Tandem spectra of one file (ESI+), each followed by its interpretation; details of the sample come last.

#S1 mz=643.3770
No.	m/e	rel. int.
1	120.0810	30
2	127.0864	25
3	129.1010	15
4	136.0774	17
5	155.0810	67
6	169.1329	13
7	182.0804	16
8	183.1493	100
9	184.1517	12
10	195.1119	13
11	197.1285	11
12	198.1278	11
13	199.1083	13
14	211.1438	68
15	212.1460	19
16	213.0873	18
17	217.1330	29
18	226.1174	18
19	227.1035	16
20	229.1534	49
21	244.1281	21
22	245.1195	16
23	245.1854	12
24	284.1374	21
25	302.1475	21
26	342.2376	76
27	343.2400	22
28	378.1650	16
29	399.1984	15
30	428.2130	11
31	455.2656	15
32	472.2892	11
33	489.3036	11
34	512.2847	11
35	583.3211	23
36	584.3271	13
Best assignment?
[M+H]+ of C33H50N6O7; a weak lead is CCC(C)C(NC(=O)C1CCCN1C(=O)C(Cc1ccccc1)NC(=O)C1CCCN1C(=O)CN)C(=O)NC(CC(C)C)C(=O)O or something close to it. Eluted at 4.2 min.
Fragment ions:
- 120.0810: C8H10N+
- 127.0864: C6H11N2O+
- 136.0774: C8H10NO+
- 155.0810: C7H11N2O2+
- 169.1329: C9H17N2O+
- 182.0804: C9H12NO3+
- 183.1493: C10H19N2O+
- 195.1119: C10H15N2O2+
- 197.1285: C10H17N2O2+
- 198.1278: C14H16N+
- 199.1083: C9H15N2O3+
- 211.1438: C11H19N2O2+
- 217.1330: C13H17N2O+
- 229.1534: C11H21N2O3+
- 245.1854: C12H25N2O3+
- 378.1650: C18H24N3O6+
- 428.2130: C18H30N5O7+
- 512.2847: C27H38N5O5+
- 583.3211: C30H43N6O6+ (loss of C3H8O)
- 584.3271: C32H46N3O7+ (loss of CH5N3)
Ranked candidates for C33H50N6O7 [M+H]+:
- CCC(C)C(NC(=O)C1CCCN1C(=O)C(Cc1ccccc1)NC(=O)C1CCCN1C(=O)CN)C(=O)NC(CC(C)C)C(=O)O (0.10)
- CCC(C)C(NC(=O)C(NC(=O)C1CCCN1C(=O)C(Cc1ccccc1)NC(=O)C1CCCN1C(=O)CN)C(C)CC)C(=O)O (0.08)
- none of these (0.82)

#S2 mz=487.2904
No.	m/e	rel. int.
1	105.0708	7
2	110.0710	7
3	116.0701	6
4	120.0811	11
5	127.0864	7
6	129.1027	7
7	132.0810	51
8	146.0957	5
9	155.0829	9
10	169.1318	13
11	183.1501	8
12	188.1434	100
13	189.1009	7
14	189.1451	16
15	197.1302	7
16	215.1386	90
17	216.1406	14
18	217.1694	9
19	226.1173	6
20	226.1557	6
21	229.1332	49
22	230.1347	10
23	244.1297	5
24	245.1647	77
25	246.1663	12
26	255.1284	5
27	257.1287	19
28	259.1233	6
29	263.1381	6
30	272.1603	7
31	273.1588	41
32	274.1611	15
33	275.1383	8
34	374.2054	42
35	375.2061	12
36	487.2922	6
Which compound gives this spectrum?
Ion C26H39N4O5+, likely [M+H]+ of C26H38N4O5; structure open. Eluted at 4.2 min.
Fragment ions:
- 105.0708: C8H9+
- 110.0710: C5H8N3+
- 116.0701: C5H10NO2+
- 120.0811: C8H10N+
- 127.0864: C6H11N2O+
- 129.1027: C6H13N2O+
- 132.0810: C9H10N+
- 146.0957: C10H12N+
- 155.0829: C7H11N2O2+
- 169.1318: C9H17N2O+
- 183.1501: C10H19N2O+
- 188.1434: C13H18N+
- 189.1009: C11H13N2O+
- 197.1302: C10H17N2O2+
- 215.1386: C10H19N2O3+
- 217.1694: C14H21N2+
- 226.1173: C10H16N3O3+
- 226.1557: C11H20N3O2+
- 229.1332: C14H17N2O+
- 244.1297: C10H18N3O4+
- 245.1647: C15H21N2O+
- 257.1287: C15H17N2O2+
- 259.1233: C18H15N2+
- 272.1603: C12H22N3O4+
- 374.2054: C20H28N3O4+
- 487.2922: precursor

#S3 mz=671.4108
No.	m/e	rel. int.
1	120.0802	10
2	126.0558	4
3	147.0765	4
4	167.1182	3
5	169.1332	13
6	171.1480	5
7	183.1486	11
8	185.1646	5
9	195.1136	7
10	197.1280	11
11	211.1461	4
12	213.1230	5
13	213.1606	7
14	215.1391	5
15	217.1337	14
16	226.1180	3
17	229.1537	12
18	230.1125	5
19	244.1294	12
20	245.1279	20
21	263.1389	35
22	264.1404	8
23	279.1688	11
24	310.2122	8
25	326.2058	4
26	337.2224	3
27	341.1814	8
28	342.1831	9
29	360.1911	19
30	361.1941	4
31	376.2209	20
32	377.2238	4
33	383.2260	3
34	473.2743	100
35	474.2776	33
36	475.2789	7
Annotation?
[M+H]+ of C35H54N6O7; a weak lead is CC(C)CC(NC(=O)C(Cc1ccccc1)NC(=O)C1CCCN1C(=O)C1CCCN1C(=O)C(NC(=O)C(N)C(C)C)C(C)C)C(=O)O or something close to it. Eluted at 4.1 min.
Fragment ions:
- 120.0802: C8H10N+
- 126.0558: C6H8NO2+
- 169.1332: C9H17N2O+
- 183.1486: C10H19N2O+
- 185.1646: C10H21N2O+
- 195.1136: C10H15N2O2+
- 197.1280: C10H17N2O2+
- 213.1230: C10H17N2O3+
- 213.1606: C11H21N2O2+
- 215.1391: C10H19N2O3+
- 217.1337: C13H17N2O+
- 229.1537: C11H21N2O3+
- 230.1125: C9H16N3O4+
- 244.1294: C10H18N3O4+
- 245.1279: C14H17N2O2+
- 263.1389: C14H19N2O3+
Ranked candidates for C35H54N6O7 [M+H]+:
- CC(C)CC(NC(=O)C(Cc1ccccc1)NC(=O)C1CCCN1C(=O)C1CCCN1C(=O)C(NC(=O)C(N)C(C)C)C(C)C)C(=O)O (0.54)
- CCC(C)C(NC(=O)C(Cc1ccccc1)NC(=O)C1CCCN1C(=O)C1CCCN1C(=O)C(NC(=O)C(N)C(C)C)C(C)C)C(=O)O (in silico) (0.05)
- none of these (0.41)

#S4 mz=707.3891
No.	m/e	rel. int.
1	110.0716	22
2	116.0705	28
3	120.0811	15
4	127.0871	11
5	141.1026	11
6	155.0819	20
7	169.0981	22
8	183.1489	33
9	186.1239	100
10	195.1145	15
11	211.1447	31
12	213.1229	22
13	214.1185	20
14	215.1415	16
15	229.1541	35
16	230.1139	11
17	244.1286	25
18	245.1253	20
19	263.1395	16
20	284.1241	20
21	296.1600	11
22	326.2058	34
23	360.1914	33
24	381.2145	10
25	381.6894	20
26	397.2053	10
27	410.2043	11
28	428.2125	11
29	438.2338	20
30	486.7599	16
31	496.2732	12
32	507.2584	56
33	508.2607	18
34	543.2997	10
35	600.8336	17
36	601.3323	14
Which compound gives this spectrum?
By mass alone: 116.0705 C5H10NO2+. No formula scored well. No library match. Eluted at 4.2 min.

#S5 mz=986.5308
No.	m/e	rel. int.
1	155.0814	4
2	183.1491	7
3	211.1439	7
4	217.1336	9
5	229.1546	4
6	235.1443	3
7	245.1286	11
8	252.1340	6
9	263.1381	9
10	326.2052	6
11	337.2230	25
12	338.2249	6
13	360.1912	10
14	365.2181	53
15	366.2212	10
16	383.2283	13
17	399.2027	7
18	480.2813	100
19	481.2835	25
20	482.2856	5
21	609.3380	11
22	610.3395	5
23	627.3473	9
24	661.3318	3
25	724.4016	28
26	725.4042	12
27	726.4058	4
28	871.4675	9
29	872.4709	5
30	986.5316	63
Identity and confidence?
[M+H]+ of C51H71N9O11; a weak lead is CCC(C)C(NC(=O)C1CCCN1C(=O)CNC(=O)C1CCCN1C(=O)C(Cc1ccccc1)NC(=O)C1CCCN1C(=O)C(Cc1ccc(O)cc1)NC(=O)C(N)C(C)C)C(=O)N1CCCC1C(=O)O or something close to it. Eluted at 4.1 min.
Fragment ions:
- 155.0814: C7H11N2O2+
- 183.1491: C10H19N2O+
- 217.1336: C13H17N2O+
- 986.5316: precursor
Ranked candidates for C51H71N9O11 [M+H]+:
- CCC(C)C(NC(=O)C1CCCN1C(=O)CNC(=O)C1CCCN1C(=O)C(Cc1ccccc1)NC(=O)C1CCCN1C(=O)C(Cc1ccc(O)cc1)NC(=O)C(N)C(C)C)C(=O)N1CCCC1C(=O)O (0.53)
- CC(C)CC(NC(=O)C1CCCN1C(=O)CNC(=O)C1CCCN1C(=O)C(Cc1ccccc1)NC(=O)C1CCCN1C(=O)C(Cc1ccc(O)cc1)NC(=O)C(N)C(C)C)C(=O)N1CCCC1C(=O)O (in silico) (0.03)
- none of these (0.44)

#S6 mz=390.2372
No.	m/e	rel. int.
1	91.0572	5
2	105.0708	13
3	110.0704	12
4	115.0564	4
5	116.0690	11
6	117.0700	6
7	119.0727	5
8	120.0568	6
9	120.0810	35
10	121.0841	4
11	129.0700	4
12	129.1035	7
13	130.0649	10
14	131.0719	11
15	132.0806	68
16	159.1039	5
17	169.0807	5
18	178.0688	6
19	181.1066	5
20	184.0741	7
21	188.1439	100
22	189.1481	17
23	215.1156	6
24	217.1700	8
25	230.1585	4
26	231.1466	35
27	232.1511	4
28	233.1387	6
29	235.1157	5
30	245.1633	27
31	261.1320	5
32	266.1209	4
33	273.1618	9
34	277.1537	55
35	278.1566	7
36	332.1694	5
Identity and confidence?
Best ion formula, uncertain: C21H32N3O4+. Eluted at 4.2 min.
Fragment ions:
- 105.0708: C8H9+
- 110.0704: C5H8N3+
- 116.0690: C5H10NO2+
- 120.0568: C6H6N3+
- 120.0810: C8H10N+
- 129.0700: C10H9+
- 129.1035: C6H13N2O+
- 130.0649: C9H8N+
- 131.0719: C6H11O3+
- 132.0806: C9H10N+
- 184.0741: C12H10NO+
- 188.1439: C13H18N+
- 217.1700: C14H21N2+
- 245.1633: C15H21N2O+
- 273.1618: C16H21N2O2+
- 277.1537: C15H21N2O3+

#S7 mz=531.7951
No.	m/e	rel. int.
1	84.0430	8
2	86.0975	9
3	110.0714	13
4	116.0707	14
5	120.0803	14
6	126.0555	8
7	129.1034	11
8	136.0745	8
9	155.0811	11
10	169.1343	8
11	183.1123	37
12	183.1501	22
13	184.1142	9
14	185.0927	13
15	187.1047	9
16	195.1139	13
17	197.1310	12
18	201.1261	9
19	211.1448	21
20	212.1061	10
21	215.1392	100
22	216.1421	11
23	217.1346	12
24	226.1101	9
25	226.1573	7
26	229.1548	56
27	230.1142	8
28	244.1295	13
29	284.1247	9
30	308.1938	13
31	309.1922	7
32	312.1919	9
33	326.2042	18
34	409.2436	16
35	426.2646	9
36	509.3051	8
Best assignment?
By mass alone: 116.0707 C5H10NO2+, 86.0975 C5H12N+. No formula scored well. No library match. Eluted at 4.0 min.

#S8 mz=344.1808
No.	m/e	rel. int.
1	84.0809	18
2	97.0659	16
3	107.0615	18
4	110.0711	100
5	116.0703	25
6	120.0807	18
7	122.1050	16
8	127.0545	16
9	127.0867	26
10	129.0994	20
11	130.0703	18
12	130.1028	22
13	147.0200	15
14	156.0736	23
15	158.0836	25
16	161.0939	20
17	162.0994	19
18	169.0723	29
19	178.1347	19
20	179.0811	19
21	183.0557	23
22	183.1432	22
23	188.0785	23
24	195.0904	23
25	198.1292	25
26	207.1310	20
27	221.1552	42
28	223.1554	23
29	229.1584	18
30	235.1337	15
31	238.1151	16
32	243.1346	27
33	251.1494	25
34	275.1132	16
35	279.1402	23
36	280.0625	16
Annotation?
By mass alone: 116.0703 C5H10NO2+, 84.0809 C5H10N+. Formula candidates: C15H26N3O6+ 0.09. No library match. Eluted at 4.1 min.

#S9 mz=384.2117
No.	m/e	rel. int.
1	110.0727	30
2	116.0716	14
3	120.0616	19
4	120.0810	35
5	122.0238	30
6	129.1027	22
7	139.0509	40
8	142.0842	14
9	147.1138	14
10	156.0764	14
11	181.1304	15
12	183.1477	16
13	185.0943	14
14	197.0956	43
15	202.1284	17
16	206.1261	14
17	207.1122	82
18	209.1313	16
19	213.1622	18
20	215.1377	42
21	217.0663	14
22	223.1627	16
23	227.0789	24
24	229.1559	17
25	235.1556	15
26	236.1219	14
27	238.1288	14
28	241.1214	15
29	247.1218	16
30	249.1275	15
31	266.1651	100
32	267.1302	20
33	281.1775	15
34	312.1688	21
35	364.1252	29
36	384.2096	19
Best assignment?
Neutral losses: C8H13NO5 to 181.1304. By mass alone: 116.0716 C5H10NO2+. No formula scored well. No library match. Eluted at 4.2 min.

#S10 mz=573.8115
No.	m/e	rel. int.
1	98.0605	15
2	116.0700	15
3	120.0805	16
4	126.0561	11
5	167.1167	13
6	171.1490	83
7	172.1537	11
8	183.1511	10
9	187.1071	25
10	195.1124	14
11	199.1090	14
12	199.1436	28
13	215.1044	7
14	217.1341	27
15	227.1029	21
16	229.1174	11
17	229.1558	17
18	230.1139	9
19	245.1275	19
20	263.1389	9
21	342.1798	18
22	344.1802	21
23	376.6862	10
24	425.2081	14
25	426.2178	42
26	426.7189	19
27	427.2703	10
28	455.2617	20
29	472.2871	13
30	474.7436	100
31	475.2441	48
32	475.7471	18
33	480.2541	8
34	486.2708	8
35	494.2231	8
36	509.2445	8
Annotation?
By mass alone: 116.0700 C5H10NO2+. No formula scored well. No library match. Eluted at 4.1 min.

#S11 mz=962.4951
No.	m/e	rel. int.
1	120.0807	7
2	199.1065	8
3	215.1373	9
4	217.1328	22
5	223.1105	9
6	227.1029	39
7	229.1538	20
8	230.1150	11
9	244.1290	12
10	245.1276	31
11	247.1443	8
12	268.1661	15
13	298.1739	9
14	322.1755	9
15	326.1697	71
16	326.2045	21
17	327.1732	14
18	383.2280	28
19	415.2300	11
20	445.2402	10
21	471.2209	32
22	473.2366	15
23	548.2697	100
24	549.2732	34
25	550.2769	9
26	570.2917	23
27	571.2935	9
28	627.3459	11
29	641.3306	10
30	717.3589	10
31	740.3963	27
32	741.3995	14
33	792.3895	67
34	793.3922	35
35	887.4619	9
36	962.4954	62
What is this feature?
Ion C48H68N9O12+, likely [M+H]+ of C48H67N9O12; structure open. Likely class: Carboxylic acids and derivatives. Eluted at 4.1 min.
Fragment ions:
- 120.0807: C8H10N+
- 217.1328: C13H17N2O+
- 887.4619: C46H63N8O10+ (loss of C2H5NO2)
- 962.4954: precursor
Ranked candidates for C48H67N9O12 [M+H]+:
- CC(NC(=O)C(N)C(C)C)C(=O)N1CCCC1C(=O)NC(Cc1ccccc1)C(=O)N1CCCC1C(=O)NC(CCC(=O)O)C(=O)NC(C(=O)NC(Cc1ccccc1)C(=O)NCC(=O)O)C(C)C (in silico) (0.14)
- none of these (0.86)

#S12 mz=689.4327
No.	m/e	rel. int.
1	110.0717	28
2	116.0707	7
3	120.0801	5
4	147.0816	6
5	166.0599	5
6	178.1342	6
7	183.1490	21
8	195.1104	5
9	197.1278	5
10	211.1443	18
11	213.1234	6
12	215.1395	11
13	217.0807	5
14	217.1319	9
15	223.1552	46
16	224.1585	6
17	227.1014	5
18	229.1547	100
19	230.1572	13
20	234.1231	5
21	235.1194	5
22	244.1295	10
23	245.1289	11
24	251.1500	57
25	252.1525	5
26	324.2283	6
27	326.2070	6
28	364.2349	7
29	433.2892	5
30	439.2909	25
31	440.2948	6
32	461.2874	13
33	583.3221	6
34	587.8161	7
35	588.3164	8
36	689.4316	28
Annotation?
Ion C34H57N8O7+, likely [M+H]+ of C34H56N8O7; structure open. Eluted at 4.0 min.
Fragment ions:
- 110.0717: C5H8N3+
- 116.0707: C5H10NO2+
- 120.0801: C8H10N+
- 147.0816: C10H11O+
- 178.1342: C10H16N3+
- 183.1490: C10H19N2O+
- 211.1443: C11H19N2O2+
- 215.1395: C10H19N2O3+
- 234.1231: C12H16N3O2+
- 324.2283: C17H30N3O3+
- 588.3164: C28H42N7O7+
- 689.4316: precursor
Ranked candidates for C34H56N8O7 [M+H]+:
- CC(C)CC(NC(=O)C1CCCN1C(=O)C(CC(C)C)NC(=O)C1CCCN1C(=O)C(CC(C)C)NC(=O)C(N)Cc1cnc[nH]1)C(=O)O (0.28)
- none of these (0.72)

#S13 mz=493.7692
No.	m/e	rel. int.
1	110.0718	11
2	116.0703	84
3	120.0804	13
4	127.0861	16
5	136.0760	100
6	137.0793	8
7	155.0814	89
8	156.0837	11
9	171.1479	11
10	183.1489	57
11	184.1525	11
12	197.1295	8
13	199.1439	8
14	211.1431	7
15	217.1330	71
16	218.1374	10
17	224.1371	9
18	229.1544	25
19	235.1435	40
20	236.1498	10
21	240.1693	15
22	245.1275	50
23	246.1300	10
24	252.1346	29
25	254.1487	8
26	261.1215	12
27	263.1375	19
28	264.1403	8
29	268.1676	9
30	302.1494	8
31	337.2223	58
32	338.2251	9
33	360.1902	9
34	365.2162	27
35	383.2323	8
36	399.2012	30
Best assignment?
By mass alone: 116.0703 C5H10NO2+. No formula scored well. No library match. Eluted at 4.1 min.

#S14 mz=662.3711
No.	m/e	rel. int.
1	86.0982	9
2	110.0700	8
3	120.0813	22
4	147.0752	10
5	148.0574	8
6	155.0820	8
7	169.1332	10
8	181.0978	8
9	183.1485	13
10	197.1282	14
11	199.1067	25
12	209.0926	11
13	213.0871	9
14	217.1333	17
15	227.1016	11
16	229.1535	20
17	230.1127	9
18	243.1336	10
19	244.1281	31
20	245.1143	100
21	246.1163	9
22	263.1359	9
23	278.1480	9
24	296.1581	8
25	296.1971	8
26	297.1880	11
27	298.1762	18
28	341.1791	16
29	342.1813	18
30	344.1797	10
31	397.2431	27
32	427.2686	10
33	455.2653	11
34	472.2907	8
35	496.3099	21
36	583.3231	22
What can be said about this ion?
By mass alone: 147.0752 C5H11N2O3+, 86.0982 C5H12N+. No formula scored well. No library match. Eluted at 4.2 min.

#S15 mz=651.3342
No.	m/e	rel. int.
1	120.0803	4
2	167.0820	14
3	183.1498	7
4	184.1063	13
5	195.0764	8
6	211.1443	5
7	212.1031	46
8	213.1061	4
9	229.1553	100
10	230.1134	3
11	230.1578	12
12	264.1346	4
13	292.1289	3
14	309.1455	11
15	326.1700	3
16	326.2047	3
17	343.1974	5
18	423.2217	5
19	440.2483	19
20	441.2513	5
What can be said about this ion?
Ion C30H47N6O10+, likely [M+H]+ of C30H46N6O10; structure open. This scan alone may not settle the call. Eluted at 4.0 min.
Fragment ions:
- 167.0820: C8H11N2O2+
- 183.1498: C10H19N2O+
- 195.0764: C9H11N2O3+
- 211.1443: C11H19N2O2+
- 212.1031: C9H14N3O3+
- 229.1553: C11H21N2O3+
- 264.1346: C13H18N3O3+

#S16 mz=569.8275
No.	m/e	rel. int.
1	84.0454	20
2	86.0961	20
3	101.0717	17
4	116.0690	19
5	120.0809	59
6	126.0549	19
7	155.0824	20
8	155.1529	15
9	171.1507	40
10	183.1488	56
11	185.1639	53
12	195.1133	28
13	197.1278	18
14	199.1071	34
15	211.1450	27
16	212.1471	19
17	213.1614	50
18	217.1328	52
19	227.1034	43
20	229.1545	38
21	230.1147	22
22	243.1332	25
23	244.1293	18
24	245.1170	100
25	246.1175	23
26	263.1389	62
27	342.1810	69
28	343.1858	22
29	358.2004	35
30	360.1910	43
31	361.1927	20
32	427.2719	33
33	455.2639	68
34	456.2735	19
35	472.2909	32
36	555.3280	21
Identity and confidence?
By mass alone: 155.1529 C9H19N2+, 116.0690 C5H10NO2+, 101.0717 C4H9N2O+, 86.0961 C5H12N+, 84.0454 C4H6NO+. No formula scored well. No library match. Eluted at 4.2 min.

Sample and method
Source given for the study: environmental samples
Instrument: maXis
Preparation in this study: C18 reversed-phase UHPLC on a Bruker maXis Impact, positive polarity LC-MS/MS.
Material: bacterial isolate
Setting: cave
Study: Cave Bacteria Metabolic Profiling
Accession: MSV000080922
